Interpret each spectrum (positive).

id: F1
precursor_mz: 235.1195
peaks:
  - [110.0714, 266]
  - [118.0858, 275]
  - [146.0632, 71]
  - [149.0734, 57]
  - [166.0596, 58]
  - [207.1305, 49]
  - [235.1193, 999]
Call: Likely Cyclo(his-pro), O=C1C(Cc2cnc[nH]2)N=C(O)C2CCCN12 (C11H14N4O2, [M+H]+). Likely class: Carboxylic acids and derivatives. Observed at 32 s.
Fragment ions: 235.1193: C11H15N4O2+ precursor | 118.0858: C5H12NO2+ | 110.0714: C5H8N3+ histidine immonium
Candidates for C11H14N4O2 [M+H]+, with the chance of each: Cyclo(his-pro), O=C1C(Cc2cnc[nH]2)N=C(O)C2CCCN12 (71%) | none of these (29%)

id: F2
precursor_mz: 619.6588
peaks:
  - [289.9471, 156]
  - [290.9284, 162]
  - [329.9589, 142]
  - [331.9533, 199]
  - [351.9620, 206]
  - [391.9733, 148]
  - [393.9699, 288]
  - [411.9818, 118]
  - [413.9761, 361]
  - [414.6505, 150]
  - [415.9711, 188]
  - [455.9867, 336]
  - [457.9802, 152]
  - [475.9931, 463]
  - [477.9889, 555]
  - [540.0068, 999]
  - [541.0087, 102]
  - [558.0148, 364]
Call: Reads as inorganic or metal-containing ion. Observed at 125 s.

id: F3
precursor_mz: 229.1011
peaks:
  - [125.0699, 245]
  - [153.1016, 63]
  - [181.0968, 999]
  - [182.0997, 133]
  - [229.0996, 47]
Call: Tentatively cyclo(methionylpropyl), CSCCC1NC(=O)C2CCCN2C1=O or a related isomer (C10H16N2O2S, [M+H]+). Observed at 245 s.
Fragment ions: 229.0996: C10H17N2O2S+ precursor | 181.0968: C9H13N2O2+ (loss of CH4S) | 153.1016: C8H13N2O+ (loss of C2H4OS)
Candidates for C10H16N2O2S [M+H]+, with the chance of each: cyclo(methionylpropyl), CSCCC1NC(=O)C2CCCN2C1=O (60%) | none of these (40%)

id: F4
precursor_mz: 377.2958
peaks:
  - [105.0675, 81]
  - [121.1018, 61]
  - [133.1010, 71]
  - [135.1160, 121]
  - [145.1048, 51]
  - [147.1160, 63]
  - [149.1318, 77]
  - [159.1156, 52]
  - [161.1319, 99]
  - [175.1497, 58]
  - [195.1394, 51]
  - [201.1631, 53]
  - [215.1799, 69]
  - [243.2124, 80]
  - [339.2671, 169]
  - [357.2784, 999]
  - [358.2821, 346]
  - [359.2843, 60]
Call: Tentative composition C24H39O3+. What was isolated is the M+2 isotope of that ion. Observed at 459 s.

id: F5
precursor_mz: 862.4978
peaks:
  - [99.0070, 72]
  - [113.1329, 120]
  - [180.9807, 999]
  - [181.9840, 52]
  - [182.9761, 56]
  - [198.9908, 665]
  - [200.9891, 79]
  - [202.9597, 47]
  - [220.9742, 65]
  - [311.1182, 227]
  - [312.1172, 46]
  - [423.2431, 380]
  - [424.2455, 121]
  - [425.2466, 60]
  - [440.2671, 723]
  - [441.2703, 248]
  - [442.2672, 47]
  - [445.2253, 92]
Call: [2M+NH4]+ of C20H38O7S; best candidate, uncertain: Docusate, CCCCC(CC)COC(=O)CC(C(=O)OCC(CC)CCCC)S(=O)(=O)O. This ion alone may not settle the call. Observed at 493 s.
Fragment ions: 311.1182: C15H21NO4S+• | 220.9742: C6H5O7S+ | 200.9891: C4H9O5S2+ | 198.9908: C4H7O7S+ | 182.9761: C3H3O9+ | 180.9807: C4H5O6S+ | 113.1329: C8H17+ | 99.0070: C4H3O3+

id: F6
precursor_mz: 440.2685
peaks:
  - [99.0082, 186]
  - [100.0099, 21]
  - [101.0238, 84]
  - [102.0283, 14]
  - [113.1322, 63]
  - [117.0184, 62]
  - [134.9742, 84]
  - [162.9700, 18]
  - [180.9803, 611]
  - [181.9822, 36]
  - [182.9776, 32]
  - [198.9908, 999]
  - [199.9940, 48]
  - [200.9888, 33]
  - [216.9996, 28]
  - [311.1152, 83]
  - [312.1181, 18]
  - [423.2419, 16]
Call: [M+NH4]+ of C20H38O7S; best candidate, uncertain: Docusate, CCCCC(CC)COC(=O)CC(C(=O)OCC(CC)CCCC)S(=O)(=O)O. Likely class: Fatty Acyls. Observed at 497 s.
Fragment ions: 311.1152: C12H23O7S+ | 198.9908: C4H7O7S+ | 180.9803: C4H5O6S+ | 134.9742: C3H3O4S+ | 117.0184: C4H5O4+ | 113.1322: C8H17+ | 101.0238: C4H5O3+ | 99.0082: C4H3O3+
Candidates for C20H38O7S [M+NH4]+, with the chance of each: Docusate, CCCCC(CC)COC(=O)CC(C(=O)OCC(CC)CCCC)S(=O)(=O)O (64%) | 1,4-di(octan-3-yloxy)-1,4-dioxobutane-2-sulfonic acid, CCCCCC(CC)OC(=O)CC(C(=O)OC(CC)CCCCC)S(=O)(=O)O (4%) | 1,4-dioctoxy-1,4-dioxobutane-2-sulfonic acid, CCCCCCCCOC(=O)CC(C(=O)OCCCCCCCC)S(=O)(=O)O (3%) | none of these (29%)

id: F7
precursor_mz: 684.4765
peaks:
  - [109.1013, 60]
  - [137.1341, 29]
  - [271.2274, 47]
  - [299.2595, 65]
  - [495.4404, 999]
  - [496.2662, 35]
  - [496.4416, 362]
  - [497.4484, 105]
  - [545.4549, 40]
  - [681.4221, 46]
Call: Tentative composition C34H71NO10P+. Observed at 717 s.
Fragment ions: 495.4404: C31H59O4+ | 299.2595: C18H35O3+ | 271.2274: C16H31O3+ | 109.1013: C8H13+

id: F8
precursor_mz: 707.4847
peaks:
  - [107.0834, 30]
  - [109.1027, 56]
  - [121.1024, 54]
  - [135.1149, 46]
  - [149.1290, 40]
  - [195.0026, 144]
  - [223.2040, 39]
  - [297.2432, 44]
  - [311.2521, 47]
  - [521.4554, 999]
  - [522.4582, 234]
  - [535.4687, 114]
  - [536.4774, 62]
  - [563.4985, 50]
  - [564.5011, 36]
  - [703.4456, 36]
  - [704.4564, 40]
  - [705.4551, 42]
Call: Tentative composition C37H72O10P+. Observed at 729 s.
Fragment ions: 535.4687: C34H63O4+ | 521.4554: C33H61O4+ | 297.2432: C18H33O3+

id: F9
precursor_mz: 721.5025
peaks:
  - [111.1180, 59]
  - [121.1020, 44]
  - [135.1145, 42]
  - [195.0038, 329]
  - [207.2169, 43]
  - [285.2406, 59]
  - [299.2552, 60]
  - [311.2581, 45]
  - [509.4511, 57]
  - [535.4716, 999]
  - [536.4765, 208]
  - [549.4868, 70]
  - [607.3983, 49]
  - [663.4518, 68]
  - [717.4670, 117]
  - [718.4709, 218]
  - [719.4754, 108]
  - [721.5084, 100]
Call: Likely formula C38H73O10P ([M+H]+, ion C38H74O10P+). Observed at 764 s.
Fragment ions: 721.5084: C38H74O10P+ precursor | 607.3983: C31H60O9P+ | 549.4868: C35H65O4+ | 535.4716: C34H63O4+ | 311.2581: C19H35O3+ | 285.2406: C17H33O3+ | 121.1020: C9H13+

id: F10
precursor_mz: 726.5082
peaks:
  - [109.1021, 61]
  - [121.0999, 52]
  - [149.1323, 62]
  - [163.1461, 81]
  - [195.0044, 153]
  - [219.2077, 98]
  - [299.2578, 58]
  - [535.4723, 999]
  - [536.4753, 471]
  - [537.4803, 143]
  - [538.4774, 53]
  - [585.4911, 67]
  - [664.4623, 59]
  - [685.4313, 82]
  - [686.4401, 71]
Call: Tentative composition C40H73NO8P+. Observed at 767 s.
Fragment ions: 585.4911: C38H65O4+ | 535.4723: C34H63O4+ | 299.2578: C18H35O3+ | 195.0044: C5H8O6P+ | 149.1323: C11H17+ | 109.1021: C8H13+

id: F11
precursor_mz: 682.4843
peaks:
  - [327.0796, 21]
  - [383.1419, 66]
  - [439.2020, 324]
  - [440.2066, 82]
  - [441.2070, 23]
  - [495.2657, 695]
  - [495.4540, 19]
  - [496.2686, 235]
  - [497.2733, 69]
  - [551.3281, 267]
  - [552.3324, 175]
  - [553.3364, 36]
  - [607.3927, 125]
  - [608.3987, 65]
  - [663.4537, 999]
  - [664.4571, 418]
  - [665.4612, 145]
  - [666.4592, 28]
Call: [M+NH4]+ of C42H63O4P; best candidate, uncertain: Tris(2,4-di-tert-butylphenyl)phosphate, CC(C)(C)c1ccc(OP(=O)(Oc2ccc(C(C)(C)C)cc2C(C)(C)C)Oc2ccc(C(C)(C)C)cc2C(C)(C)C)c(C(C)(C)C)c1. What was isolated is the M+2 isotope of that ion. Observed at 770 s.

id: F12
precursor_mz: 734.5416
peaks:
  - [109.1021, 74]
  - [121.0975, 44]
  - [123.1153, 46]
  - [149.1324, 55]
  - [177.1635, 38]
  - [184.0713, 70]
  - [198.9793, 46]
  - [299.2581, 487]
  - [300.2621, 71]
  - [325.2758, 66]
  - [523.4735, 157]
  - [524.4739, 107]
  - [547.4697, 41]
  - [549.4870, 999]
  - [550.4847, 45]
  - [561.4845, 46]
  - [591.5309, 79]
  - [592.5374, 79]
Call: By mass alone: 149.1324 C11H17+, 109.1021 C8H13+. No confident formula. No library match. Observed at 780 s.

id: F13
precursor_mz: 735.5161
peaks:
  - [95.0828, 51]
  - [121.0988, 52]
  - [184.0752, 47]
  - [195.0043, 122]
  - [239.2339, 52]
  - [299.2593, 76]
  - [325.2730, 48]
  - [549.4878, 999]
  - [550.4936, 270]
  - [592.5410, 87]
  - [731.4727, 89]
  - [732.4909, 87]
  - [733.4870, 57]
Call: Tentative composition C39H76O10P+. Observed at 802 s.
Fragment ions: 549.4878: C35H65O4+ | 325.2730: C20H37O3+ | 299.2593: C18H35O3+ | 195.0043: C5H8O6P+

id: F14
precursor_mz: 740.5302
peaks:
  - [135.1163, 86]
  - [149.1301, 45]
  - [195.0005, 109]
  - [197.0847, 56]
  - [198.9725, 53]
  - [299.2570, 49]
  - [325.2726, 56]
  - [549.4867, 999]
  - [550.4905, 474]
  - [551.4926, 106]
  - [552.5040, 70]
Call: By mass alone: 135.1163 C10H15+. Formula candidates: C39H75NNaO10+, score 0.12. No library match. Observed at 808 s.

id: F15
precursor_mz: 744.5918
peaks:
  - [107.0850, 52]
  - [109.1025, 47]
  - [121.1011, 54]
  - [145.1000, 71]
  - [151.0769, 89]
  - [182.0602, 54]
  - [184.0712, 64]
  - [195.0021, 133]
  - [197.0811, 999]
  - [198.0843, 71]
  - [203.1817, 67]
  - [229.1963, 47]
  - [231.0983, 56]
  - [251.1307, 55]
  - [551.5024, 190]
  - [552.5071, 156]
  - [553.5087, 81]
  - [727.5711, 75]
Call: By mass alone: 121.1011 C9H13+, 107.0850 C8H11+. No confident formula. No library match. Observed at 987 s.

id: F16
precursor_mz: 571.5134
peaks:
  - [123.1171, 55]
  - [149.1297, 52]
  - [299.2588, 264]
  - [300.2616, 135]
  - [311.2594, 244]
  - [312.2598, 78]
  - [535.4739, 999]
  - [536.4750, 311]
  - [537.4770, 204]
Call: Tentative composition C34H68NO5+. Observed at 1008 s.

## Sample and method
Species: Stenotrophomonas
Mass spectrometer: maXis
Study design: Microbial isolates from cystic fibrosis lungs (Pseudomonas, Stenotrophomonas, Achromobacter) were profiled by LC-MS. Runs include cultures on different media, with no defined treatment comparison.
Run details: health: cystic fibrosis lung isolate; material: bacterial culture
Study: MicrobialIsolates CFlungs
